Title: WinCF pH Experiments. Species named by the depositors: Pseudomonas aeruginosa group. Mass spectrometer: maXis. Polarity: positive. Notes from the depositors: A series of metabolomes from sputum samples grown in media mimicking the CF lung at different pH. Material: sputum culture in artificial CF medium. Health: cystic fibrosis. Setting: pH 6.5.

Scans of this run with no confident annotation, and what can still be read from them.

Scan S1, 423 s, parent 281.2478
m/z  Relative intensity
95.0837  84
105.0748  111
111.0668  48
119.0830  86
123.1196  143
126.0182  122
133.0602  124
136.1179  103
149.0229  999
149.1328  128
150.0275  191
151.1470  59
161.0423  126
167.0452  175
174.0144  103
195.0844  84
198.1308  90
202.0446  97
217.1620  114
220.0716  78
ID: Ion formula probably C18H33O2+. This scan alone may not settle the call. Much of the strong signal is not assigned to this ion.

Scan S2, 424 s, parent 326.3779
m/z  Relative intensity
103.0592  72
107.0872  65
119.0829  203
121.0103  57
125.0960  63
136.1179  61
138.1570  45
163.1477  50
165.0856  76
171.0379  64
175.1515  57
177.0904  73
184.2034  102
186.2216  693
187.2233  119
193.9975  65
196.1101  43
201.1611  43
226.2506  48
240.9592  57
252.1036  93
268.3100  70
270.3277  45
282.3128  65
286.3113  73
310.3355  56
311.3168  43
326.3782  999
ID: Tentatively Didecyl-dimethylammonium, CCCCCCCCCC[N+](C)(C)CCCCCCCCCC or a related isomer (C22H48N, [M]+).

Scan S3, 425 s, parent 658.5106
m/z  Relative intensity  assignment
87.0467  71
97.9994  82
113.1333  68  C8H17+
133.0855  999  C6H13O3+
134.0902  79
175.0173  72
175.0902  141
175.1409  65
177.1116  761  C8H17O4+
178.1210  103
184.0777  70
221.1386  191  C10H21O5+
239.1491  119  C10H23O6+
265.1654  110  C12H25O6+
267.1877  68
271.3137  68
283.2018  66
346.3435  70
354.2265  75  C19H32NO5+
360.2036  68  C17H30NO7+
370.9398  67
371.2253  182  C16H35O9+
372.1736  71
459.2813  218  C20H43O11+
460.2816  136
582.2430  99
586.5839  69
638.3116  102
ID: Ion C33H72NO11+, likely [M+NH4]+ of C33H68O11; structure open. Class: Organooxygen compounds. Confidence 0.75.
Candidates for C33H68O11 [M+NH4]+, with the chance of each: C13-Alcohol-10-ethoxylate, CCCCCCCCCCCCCOCCOCCOCCOCCOCCOCCOCCOCCOCCOCCO (0.29); CC(C)CCCCCCCCCCOCCOCCOCCOCCOCCOCCOCCOCCOCCOCCO (0.04); none of these (0.67)

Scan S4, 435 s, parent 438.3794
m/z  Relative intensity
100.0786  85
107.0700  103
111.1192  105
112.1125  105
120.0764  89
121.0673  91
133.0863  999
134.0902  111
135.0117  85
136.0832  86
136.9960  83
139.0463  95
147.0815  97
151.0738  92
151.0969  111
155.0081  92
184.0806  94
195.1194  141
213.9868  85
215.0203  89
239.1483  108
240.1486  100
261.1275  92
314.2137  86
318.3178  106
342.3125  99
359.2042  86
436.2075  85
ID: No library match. No confident formula. By mass alone: 133.0863 C6H13O3+, 112.1125 C7H14N+, 107.0700 C4H11O3+. Possible markers: 133.0863 (polyethylene glycol unit).

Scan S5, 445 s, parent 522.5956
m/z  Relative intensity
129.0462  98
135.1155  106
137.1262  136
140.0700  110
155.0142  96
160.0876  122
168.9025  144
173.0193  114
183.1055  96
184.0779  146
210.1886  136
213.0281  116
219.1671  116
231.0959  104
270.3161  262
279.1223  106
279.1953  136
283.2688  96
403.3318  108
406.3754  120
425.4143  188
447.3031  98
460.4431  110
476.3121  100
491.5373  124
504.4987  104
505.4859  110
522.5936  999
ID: Ion formula probably C36H76N+. Much of the strong signal is not assigned to this ion.

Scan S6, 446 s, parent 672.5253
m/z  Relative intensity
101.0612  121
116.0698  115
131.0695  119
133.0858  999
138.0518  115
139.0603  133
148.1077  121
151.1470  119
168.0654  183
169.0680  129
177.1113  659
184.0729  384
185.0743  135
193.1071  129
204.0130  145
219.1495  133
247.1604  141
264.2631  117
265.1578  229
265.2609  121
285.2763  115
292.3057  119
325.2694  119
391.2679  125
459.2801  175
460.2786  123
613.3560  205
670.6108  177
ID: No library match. No confident formula. By mass alone: 148.1077 C5H14N3O2+, 116.0698 C5H10NO2+.

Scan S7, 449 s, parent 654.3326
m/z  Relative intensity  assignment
129.0576  78
130.0508  68
138.0543  68
168.0641  78
184.0733  379  C5H15NO4P+
185.0708  74
208.1276  72
286.0223  77  C7H14NO7P2+
296.1074  77  C21H14NO+
319.2653  69
323.2663  72
337.0882  94
350.2130  77
370.1788  74  C18H29NO5P+
412.0897  77
415.2552  69
427.7754  73
449.1369  89
487.8429  90
494.2517  94
510.4483  108
525.1765  162  C25H35O8P2+
581.2403  879  C29H43O8P2+
582.2433  459
583.2545  151  C29H45O8P2+
634.7374  69
637.3036  999  C33H51O8P2+
638.3024  244  C32H50NO8P2+
ID: Ion formula probably C33H54NO8P2+. This spectrum alone may not be enough to confirm it. Confidence 0.62.

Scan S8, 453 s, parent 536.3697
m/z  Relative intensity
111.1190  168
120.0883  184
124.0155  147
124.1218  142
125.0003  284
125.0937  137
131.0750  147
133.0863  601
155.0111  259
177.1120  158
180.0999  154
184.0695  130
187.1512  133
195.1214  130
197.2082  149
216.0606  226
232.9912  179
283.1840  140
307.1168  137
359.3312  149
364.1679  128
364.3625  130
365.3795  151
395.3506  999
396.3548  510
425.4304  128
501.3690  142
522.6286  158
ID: Ion formula probably C27H55NO7P+.

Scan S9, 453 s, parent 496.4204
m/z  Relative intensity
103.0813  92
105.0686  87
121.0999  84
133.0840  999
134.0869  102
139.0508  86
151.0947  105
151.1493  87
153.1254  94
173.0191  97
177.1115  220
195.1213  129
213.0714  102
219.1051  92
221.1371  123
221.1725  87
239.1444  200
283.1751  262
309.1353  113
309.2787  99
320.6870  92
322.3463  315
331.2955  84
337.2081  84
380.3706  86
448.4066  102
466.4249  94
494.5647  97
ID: Ion C26H58NO7+, likely [M+NH4]+ of C26H54O7; structure open. Much of the strong signal is not assigned to this ion.

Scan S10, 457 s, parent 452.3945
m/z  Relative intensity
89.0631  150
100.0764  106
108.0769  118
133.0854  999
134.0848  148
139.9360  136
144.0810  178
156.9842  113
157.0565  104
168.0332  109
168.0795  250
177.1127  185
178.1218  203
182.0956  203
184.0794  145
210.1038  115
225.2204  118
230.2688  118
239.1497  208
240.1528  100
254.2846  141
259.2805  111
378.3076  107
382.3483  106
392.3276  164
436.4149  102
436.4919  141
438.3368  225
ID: Ion formula probably C24H54NO6+.

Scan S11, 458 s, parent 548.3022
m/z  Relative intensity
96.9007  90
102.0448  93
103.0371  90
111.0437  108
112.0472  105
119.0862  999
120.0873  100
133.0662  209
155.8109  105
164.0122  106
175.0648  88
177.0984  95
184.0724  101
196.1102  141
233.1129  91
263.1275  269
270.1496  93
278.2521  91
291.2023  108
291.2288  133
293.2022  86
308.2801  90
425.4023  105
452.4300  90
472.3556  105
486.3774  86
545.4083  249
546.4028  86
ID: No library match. No confident formula. By mass alone: 119.0862 C9H11+.

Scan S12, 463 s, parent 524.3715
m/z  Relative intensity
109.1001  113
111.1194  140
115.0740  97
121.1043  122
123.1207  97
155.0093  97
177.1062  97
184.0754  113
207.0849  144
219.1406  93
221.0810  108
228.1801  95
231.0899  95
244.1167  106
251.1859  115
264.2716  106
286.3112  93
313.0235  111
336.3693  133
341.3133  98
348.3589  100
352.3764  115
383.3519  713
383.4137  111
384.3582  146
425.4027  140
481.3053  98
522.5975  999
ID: The ion is C26H55NO7P+.

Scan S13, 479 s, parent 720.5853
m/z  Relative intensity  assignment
104.1072  31
139.1447  32
155.0130  33
184.0738  999  C5H15NO4P+
185.0776  68
186.0816  27
189.1062  31
238.9762  30
239.2313  27
267.2756  29
282.2861  27
325.2706  28
354.2940  29
536.5024  29
576.5036  33
577.5136  191
578.5223  141
579.5265  45
580.5508  47
599.4842  29
605.5424  35
638.3277  29
659.1402  27
659.2858  67
660.2831  52
661.2906  67
716.3541  30
720.5815  64  precursor
ID: A weak lead: PC O-32:0, C40H82NO7P, [M+H]+. This scan alone may not settle the call. Confidence 0.59.

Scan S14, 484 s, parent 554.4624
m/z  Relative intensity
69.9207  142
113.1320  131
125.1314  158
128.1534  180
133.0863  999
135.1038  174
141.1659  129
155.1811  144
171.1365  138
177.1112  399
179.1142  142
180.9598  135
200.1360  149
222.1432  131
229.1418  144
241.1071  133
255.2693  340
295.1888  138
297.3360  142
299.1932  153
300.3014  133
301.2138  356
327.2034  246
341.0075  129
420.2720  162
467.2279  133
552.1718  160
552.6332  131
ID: Ion formula probably C29H64NO8+.

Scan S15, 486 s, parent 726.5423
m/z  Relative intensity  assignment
97.1002  100  C7H13+
107.0871  112
109.1021  103  C8H13+
122.0599  119  C7H8NO+
137.0981  107
146.9824  200
172.8675  115
184.0739  999  C5H15NO4P+
185.0803  119
189.8914  131
205.0930  188
299.2448  112
337.2742  168  C21H37O3+
339.2914  114  C24H37N+•
340.3012  110  C24H38N+
353.3104  109
361.2661  217
365.2650  107
389.2765  119
390.2773  103
423.1416  136
542.4971  270
585.5214  271  C39H69O3+
586.5206  231  C38H68NO3+
587.5309  144
666.4818  295  C38H69NO6P+
667.4953  134  C38H70NO6P+•
669.4762  153  C37H68NO7P+•
ID: Ion formula probably C41H77NO7P+. Class: Glycerophospholipids. Confidence 0.58.

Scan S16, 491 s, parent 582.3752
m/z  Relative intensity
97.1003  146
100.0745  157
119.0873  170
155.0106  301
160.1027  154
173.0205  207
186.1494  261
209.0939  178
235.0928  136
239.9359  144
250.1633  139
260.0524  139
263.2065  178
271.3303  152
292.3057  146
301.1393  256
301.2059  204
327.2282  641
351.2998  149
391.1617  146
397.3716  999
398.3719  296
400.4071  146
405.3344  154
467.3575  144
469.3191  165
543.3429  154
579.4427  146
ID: Ion formula probably C28H57NO9P+.

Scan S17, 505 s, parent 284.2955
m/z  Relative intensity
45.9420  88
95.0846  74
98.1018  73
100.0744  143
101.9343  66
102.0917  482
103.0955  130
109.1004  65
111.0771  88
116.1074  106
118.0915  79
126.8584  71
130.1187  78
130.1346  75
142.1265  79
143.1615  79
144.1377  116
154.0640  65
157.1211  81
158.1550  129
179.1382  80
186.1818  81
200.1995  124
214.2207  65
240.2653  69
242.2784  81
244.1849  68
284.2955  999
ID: Ion formula probably C18H38NO+.

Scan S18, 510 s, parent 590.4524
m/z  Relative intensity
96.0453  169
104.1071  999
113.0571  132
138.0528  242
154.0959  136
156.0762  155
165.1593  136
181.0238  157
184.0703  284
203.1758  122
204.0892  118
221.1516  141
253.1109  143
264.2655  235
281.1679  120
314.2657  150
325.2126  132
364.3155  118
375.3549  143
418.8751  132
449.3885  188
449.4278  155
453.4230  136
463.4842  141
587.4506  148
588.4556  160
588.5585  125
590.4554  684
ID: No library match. No confident formula. By mass alone: 156.0762 C6H10N3O2+, 104.1071 C5H14NO+, 96.0453 C5H6NO+. Possible markers: 104.1071 (choline).

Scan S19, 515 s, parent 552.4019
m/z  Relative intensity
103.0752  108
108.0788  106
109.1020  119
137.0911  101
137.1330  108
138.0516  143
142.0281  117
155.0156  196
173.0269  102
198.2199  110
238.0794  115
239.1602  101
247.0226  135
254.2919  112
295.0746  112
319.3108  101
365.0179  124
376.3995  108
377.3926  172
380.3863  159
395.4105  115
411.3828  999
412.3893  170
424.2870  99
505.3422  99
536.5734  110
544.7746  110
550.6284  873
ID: Ion formula probably C28H59NO7P+.
